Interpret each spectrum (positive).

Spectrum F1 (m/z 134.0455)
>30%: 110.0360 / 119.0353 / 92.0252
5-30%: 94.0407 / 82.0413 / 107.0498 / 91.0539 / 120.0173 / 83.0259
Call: Best ion formula, uncertain: C5H4N5+. Another ion of the same compound would help confirm this. Retention time: 0.3 min.

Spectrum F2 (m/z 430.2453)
>30%: 216.1249 [C10H18NO4+] / 159.0660 [C7H11O4+]
5-30%: 115.0397 [C5H7O3+] / 123.1174 [C9H15+] / 217.1259 / 430.2418 [precursor] / 99.0430 / 160.0662
<5%: 242.1390 [C12H20NO4+] / 81.0732 / 218.1283 / 176.0988
Call: [M+H]+ of C21H35NO8, probably COC(=O)CCC(=O)OCCN1C(C)(C)CC(OC(=O)CCC(=O)OC)CC1(C)C. Class: Carboxylic acids and derivatives. Estimated probability 0.78. Retention time: 3.4 min.
Candidates for C21H35NO8 [M+H]+, with the chance of each: COC(=O)CCC(=O)OCCN1C(C)(C)CC(OC(=O)CCC(=O)OC)CC1(C)C (0.78); none of these (0.22)

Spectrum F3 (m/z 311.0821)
>30%: 156.0777 [C6H10N3O2+] / 108.0449 [C6H6NO+] / 156.0125 [C6H6NO2S+]
5-30%: 311.0822 [precursor] / 154.0616 [C6H8N3O2+] / 245.1047 [C12H13N4O2+] / 92.0500 [C6H6N+] / 155.0691 / 173.0597 / 157.0803 / 218.0235 [C6H8N3O4S+]
<5%: 230.0816 / 141.0533 / 157.0500 [C7H9O4+] / 127.0517 [C5H7N2O2+] / 109.0482 / 110.0611 / 126.0671 / 157.0152 / 96.0457 / 246.1057 / 158.0064 / 124.0525 / 68.0509
Call: [M+H]+ of C12H14N4O4S, probably Sulfadimethoxine, COc1cc(NS(=O)(=O)c2ccc(N)cc2)nc(OC)n1. Class: Benzene and substituted derivatives. Estimated probability 0.79. Retention time: 3.9 min.
Candidates for C12H14N4O4S [M+H]+, with the chance of each: Sulfadimethoxine, COc1cc(NS(=O)(=O)c2ccc(N)cc2)nc(OC)n1 (0.79); sulphamoprine, COc1cc(OC)nc(NS(=O)(=O)c2ccc(N)cc2)n1 (0.09); Sulfadoxine, COc1ncnc(NS(=O)(=O)c2ccc(N)cc2)c1OC (0.05); none of these (0.07)

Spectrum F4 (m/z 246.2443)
>30%: 246.2437 [precursor]
5-30%: 228.2319 / 88.0758 / 106.0873 / 180.1768 [C12H22N+] / 70.0660 / 202.2154 / 163.1489
<5%: 121.1008 [C9H13+] / 98.0984
Call: The ion is C14H32NO2+. Estimated probability 1.00. Retention time: 4.5 min.

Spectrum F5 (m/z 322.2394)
>30%: 322.2390 [precursor] / 290.2121 [C18H28NO2+]
5-30%: 291.2147 / 262.2168 [C17H28NO+] / 179.1311 [C11H17NO+•]
<5%: 192.1402 [C12H18NO+] / 123.0676 / 136.0756 [C8H10NO+] / 122.0602 [C7H8NO+] / 263.2227 / 137.0856 / 150.0927 / 178.1234 / 151.0997 / 206.1511 / 292.2195 / 180.1297 / 304.2315 / 190.1211 / 234.1861
Call: Tentatively methyl 12-(5-hydroxy-6-methyl-2-pyridinyl)dodecanoate, COC(=O)CCCCCCCCCCCc1ccc(O)c(C)n1 or a related isomer (C19H31NO3, [M+H]+). Estimated probability 0.51. Retention time: 4.8 min.
Candidates for C19H31NO3 [M+H]+, with the chance of each: methyl 12-(5-hydroxy-6-methyl-2-pyridinyl)dodecanoate, COC(=O)CCCCCCCCCCCc1ccc(O)c(C)n1 (0.27); none of these (0.73)

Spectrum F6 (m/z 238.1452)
>30%: 178.1240 [C11H16NO+] / 136.1124 [C9H14N+]
5-30%: 148.0757 [C9H10NO+] / 109.0652 [C7H9O+] / 238.1446 [precursor] / 179.1268 / 119.0873 [C9H11+] / 108.0808 [C7H10N+] / 137.0975 [C9H13O+]
<5%: 121.0890 / 149.0822 / 91.0553 [C7H7+] / 150.1277 [C10H16N+]
Call: C13H20NO3+; most likely C13H19NO3 as [M+H]+. No structure assigned. Estimated probability 0.86. Retention time: 4.9 min.

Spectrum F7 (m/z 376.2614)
>30%: 376.2590 [precursor] / 302.1880 [C17H24N3O2+] / 292.2052 [C16H26N3O2+]
5-30%: 209.1297 [C11H17N2O2+] / 293.1880 [C16H25N2O3+] / 208.1473 / 218.1306 [C12H16N3O+] / 275.1786 [C16H23N2O2+] / 303.1906
<5%: 276.1822 / 274.1909 / 294.1924 / 126.0553 [C6H8NO2+]
Call: [M+H]+ of C21H33N3O3, probably CC(C)(C)C(=O)Nc1cc(NC(=O)C(C)(C)C)cc(NC(=O)C(C)(C)C)c1. Class: Benzene and substituted derivatives. Estimated probability 0.70. Retention time: 5.6 min.
Candidates for C21H33N3O3 [M+H]+, with the chance of each: CC(C)(C)C(=O)Nc1cc(NC(=O)C(C)(C)C)cc(NC(=O)C(C)(C)C)c1 (0.70); none of these (0.30)

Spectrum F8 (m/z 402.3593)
>30%: 283.2635 [C18H35O2+]
5-30%: 284.2690 / 115.9597 / 285.2711 / 402.3648 [precursor] / 109.1043
Call: Best ion formula, uncertain: C23H48NO4+. Estimated probability 0.69. Retention time: 7.0 min.
Candidates, with the chance of each: 2-hexadecanoyloxyethyl-bis(2-hydroxyethyl)-methylazanium, CCCCCCCCCCCCCCCC(=O)OCC[N+](C)(CCO)CCO as [M]+ (0.24); 2-[2-[2-(methylamino)ethoxy]ethoxy]ethyl hexadecanoate, CCCCCCCCCCCCCCCC(=O)OCCOCCOCCNC as [M+H]+ (0.05); none of these (0.71)

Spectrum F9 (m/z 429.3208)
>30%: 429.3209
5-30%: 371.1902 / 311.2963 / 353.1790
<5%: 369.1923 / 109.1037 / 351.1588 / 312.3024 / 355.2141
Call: Best ion formula, uncertain: C24H45O6+. A better scan would help confirm this. Retention time: 7.4 min.

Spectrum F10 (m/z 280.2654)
>30%: 95.0866 [C7H11+] / 109.1025 [C8H13+] / 81.0711 [C6H9+] / 119.0862 [C9H11+] / 107.0870 [C8H11+] / 93.0714 [C7H9+] / 83.0867 [C6H11+] / 263.2393 [C18H31O+]
5-30%: 147.1194 / 121.1002 / 105.0710 [C8H9+] / 133.1008 / 97.1030 [C7H13+] / 123.1184 [C9H15+] / 149.1332 [C11H17+] / 100.0765 [C5H10NO+] / 69.0718 / 114.0921 [C6H12NO+] / 135.1172 [C10H15+] / 245.2298 [C18H29+] / 175.1483 / 161.1332 / 79.0554 [C6H7+] / 97.0665 [C6H9O+] / 111.0819 [C7H11O+] / 91.0548 [C7H7+] / 163.1480 / 67.0566 / 128.1084 [C7H14NO+] / 96.0898 / 134.1055 / 123.0808 [C8H11O+] / 189.1651 / 151.1514 / 140.1081 [C8H14NO+] / 125.0965 [C8H13O+]
Call: Tentatively the lipid FA 18:2 amide (C18H33NO, [M+H]+). A better scan would help confirm this. Estimated probability 0.58. Retention time: 7.5 min.

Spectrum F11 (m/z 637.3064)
>30%: 581.2444 [C29H43O8P2+] / 582.2480 / 637.3069 [precursor]
5-30%: 393.0880 [C15H23O8P2+] / 525.1827 [C25H35O8P2+] / 337.0274 / 394.0917 / 147.1184 [C11H15+] / 526.1917 / 469.1220 [C21H27O8P2+] / 583.2555
<5%: 239.0512
Call: Best ion formula, uncertain: C33H51O8P2+. Estimated probability 0.58. Retention time: 8.3 min.
Candidates for C33H50O8P2 [M+H]+, with the chance of each: CC(C)(C)c1ccc(OP2(=O)OCC3(CO2)COP(=O)(Oc2ccc(C(C)(C)C)cc2C(C)(C)C)OC3)c(C(C)(C)C)c1 (0.47); none of these (0.53)

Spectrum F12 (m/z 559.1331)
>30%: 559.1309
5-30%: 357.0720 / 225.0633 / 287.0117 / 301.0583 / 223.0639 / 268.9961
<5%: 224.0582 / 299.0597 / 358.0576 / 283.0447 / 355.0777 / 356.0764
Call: Likely siloxane background ion. A better scan would help confirm this. Estimated probability 0.93. Retention time: 8.5 min.

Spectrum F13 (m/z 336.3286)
>30%: 95.0871 [C7H11+] / 109.1020 [C8H13+] / 81.0714 [C6H9+] / 83.0863 [C6H11+] / 319.3033 [C22H39O+] / 135.1177 [C10H15+] / 97.1024 [C7H13+] / 123.1173 [C9H15+] / 133.1019 [C10H13+] / 93.0707 [C7H9+] / 121.1018 [C9H13+]
5-30%: 107.0867 [C8H11+] / 114.0929 [C6H12NO+] / 69.0717 / 100.0770 [C5H10NO+] / 147.1179 [C11H15+] / 161.1330 [C12H17+] / 111.0822 [C7H11O+] / 119.0853 [C9H11+] / 91.0550 [C7H7+] / 149.1344 [C11H17+] / 125.0981 [C8H13O+] / 139.1139 [C9H15O+] / 128.1090 [C7H14NO+] / 175.1501 [C13H19+] / 151.1122 [C10H15O+] / 111.1170 [C8H15+] / 137.1340 [C10H17+] / 163.1495 [C12H19+] / 142.1242 [C8H16NO+] / 97.0652 [C6H9O+] / 301.2926 [C22H37+] / 105.0705 [C8H9+] / 156.1391 [C9H18NO+] / 320.3037 / 336.3314 [precursor]
Call: Best ion formula, uncertain: C22H42NO+. Estimated probability 0.80. Retention time: 8.8 min.

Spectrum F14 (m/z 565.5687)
>30%: 282.2814 [C18H36NO+] / 310.3120 [C20H40NO+]
5-30%: 299.3068 [C18H39N2O+] / 311.3158 / 327.3391 [C20H43N2O+] / 283.2856 / 281.2963 [C18H37N2+] / 309.3274 [C20H41N2+] / 565.5684 [precursor] / 328.3399
<5%: 300.3104 / 563.3775 / 284.2893 / 312.3174 / 301.3127
Call: [M+H]+ of C36H72N2O2; probably N-[2-(hexadecanoylamino)ethyl]octadecanamide, CCCCCCCCCCCCCCCCCC(=O)NCCNC(=O)CCCCCCCCCCCCCCC or a near isomer. Class: Fatty Acyls. Estimated probability 0.73. Retention time: 9.5 min.
Candidates for C36H72N2O2 [M+H]+, with the chance of each: N-[2-(hexadecanoylamino)ethyl]octadecanamide, CCCCCCCCCCCCCCCCCC(=O)NCCNC(=O)CCCCCCCCCCCCCCC (0.73); none of these (0.27)

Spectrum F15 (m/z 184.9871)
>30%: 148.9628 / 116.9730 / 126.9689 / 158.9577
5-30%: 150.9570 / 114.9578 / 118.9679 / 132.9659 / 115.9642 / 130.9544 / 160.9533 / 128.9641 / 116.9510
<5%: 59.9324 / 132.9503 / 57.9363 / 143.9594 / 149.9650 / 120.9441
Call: Likely inorganic or metal-containing ion. Estimated probability 0.80. Retention time: 10.6 min.

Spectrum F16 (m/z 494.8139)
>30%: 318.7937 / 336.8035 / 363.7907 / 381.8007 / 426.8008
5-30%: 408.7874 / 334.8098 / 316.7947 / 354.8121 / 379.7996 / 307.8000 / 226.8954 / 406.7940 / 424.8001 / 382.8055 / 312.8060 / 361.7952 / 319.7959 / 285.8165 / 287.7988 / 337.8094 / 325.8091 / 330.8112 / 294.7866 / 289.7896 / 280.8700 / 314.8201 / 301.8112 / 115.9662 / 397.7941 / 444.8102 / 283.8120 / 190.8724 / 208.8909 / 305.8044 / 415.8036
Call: Likely inorganic or metal-containing ion. A better scan would help confirm this. Estimated probability 0.78. Retention time: 10.7 min.

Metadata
Sample origin: Mus musculus
Instrument: impact
Method: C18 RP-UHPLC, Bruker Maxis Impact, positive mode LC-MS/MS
